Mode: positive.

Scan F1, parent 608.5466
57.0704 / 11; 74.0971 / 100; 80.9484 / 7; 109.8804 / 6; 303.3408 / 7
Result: Low-mass fragments fit 74.0971 C4H12N+, 57.0704 C4H9+. Retention 716 s.

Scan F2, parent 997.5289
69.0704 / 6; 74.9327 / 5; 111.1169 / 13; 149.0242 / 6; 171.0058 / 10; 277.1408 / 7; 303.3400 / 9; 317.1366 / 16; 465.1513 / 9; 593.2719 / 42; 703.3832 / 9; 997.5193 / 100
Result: Low-mass fragments fit 111.1169 C8H15+, 69.0704 C5H9+. Retention 717 s.

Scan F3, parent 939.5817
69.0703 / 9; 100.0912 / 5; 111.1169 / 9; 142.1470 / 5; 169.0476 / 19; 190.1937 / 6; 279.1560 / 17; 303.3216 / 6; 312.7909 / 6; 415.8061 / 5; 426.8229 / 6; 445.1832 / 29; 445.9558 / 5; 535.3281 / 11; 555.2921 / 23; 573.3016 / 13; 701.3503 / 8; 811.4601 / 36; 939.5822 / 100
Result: Low-mass fragments fit 111.1169 C8H15+, 69.0703 C5H9+. Retention 718 s.

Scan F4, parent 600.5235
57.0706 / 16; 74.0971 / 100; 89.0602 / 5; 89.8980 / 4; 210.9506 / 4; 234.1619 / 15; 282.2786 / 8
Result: Low-mass fragments fit 89.0602 C4H9O2+, 74.0971 C4H12N+, 57.0706 C4H9+. Retention 738 s.

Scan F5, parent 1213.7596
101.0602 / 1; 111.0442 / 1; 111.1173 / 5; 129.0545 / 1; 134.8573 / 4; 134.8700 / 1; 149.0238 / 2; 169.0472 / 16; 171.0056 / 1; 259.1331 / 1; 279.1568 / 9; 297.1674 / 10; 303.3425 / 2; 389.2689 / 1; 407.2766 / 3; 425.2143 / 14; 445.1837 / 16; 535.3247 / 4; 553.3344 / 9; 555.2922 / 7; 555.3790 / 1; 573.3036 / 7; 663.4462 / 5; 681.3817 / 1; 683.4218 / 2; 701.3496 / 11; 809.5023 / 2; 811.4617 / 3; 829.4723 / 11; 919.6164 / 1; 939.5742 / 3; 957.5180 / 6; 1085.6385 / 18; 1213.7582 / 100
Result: Low-mass fragments fit 111.1173 C8H15+, 111.0442 C6H7O2+. Retention 738 s.

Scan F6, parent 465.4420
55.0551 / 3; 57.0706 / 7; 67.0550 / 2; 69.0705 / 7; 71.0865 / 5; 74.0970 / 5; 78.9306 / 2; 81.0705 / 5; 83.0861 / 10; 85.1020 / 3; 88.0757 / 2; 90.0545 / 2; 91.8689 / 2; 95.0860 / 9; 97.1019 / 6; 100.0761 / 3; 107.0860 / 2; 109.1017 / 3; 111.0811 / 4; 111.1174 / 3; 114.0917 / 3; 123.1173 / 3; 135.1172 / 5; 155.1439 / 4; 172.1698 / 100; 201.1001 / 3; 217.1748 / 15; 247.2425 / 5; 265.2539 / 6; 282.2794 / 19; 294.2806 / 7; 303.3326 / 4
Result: Tentative formulas, best first: C29H57N2O2+ (82% of fragment height). If C29H57N2O2+: fragments: 294.2806 C19H36NO+, 282.2794 C18H36NO+, 265.2539 C18H33O+, 247.2425 C18H31+, 172.1698 C10H22NO+, 155.1439 C10H19O+, 135.1172 C10H15+, 97.1019 C7H13+, 95.0860 C7H11+, 83.0861 C6H11+, 81.0705 C6H9+, 74.0970 C4H12N+, 71.0865 C5H11+, 69.0705 C5H9+, 57.0706 C4H9+. Retention 739 s.

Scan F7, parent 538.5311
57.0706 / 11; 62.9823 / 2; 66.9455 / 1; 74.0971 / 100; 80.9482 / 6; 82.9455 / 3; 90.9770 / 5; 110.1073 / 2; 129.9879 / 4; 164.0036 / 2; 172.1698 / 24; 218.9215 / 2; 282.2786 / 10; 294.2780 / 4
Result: Low-mass fragments fit 172.1698 C10H22NO+, 74.0971 C4H12N+, 57.0706 C4H9+. Tentative formulas, best first: C33H68N3O2+ (47% of fragment height). Retention 740 s.

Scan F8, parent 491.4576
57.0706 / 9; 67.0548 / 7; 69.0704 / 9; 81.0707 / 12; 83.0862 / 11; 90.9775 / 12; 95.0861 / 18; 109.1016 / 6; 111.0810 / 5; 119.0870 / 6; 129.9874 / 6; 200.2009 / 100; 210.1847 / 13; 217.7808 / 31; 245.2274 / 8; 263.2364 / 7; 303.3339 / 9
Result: Low-mass fragments fit 111.0810 C7H11O+, 109.1016 C8H13+, 95.0861 C7H11+, 83.0862 C6H11+, 69.0704 C5H9+, 67.0548 C5H7+. Retention 745 s.

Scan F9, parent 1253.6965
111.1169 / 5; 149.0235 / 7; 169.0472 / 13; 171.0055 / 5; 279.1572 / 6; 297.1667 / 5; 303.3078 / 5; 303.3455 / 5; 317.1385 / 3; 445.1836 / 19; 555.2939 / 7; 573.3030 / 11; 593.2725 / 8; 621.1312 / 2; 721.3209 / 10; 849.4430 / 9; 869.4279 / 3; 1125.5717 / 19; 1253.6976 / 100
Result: Low-mass fragments fit 149.0235 C8H5O3+, 111.1169 C8H15+. Possible markers: 149.0235 (phthalate). Retention 780 s.

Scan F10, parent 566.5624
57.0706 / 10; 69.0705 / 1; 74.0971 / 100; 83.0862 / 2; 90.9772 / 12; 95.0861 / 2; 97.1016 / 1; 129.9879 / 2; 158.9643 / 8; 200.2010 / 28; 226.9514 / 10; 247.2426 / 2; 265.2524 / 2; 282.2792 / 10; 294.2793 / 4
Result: Low-mass fragments fit 74.0971 C4H12N+. Tentative formulas, best first: C35H72N3O2+ (59% of fragment height). Retention 798 s.

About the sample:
Source given for the study: environmental samples
Mass spectrometer: Q Exactive HF
Preparation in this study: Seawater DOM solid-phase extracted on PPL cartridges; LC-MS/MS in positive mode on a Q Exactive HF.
Extract: PPL solid-phase extraction
Material: seawater dissolved organic matter
Setting: ocean cast 43
Method: LC-MS/MS positive mode, Q Exactive HF
Dataset: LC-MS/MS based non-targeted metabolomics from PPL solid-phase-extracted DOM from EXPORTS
Tags: DOM, LC-MS/MS
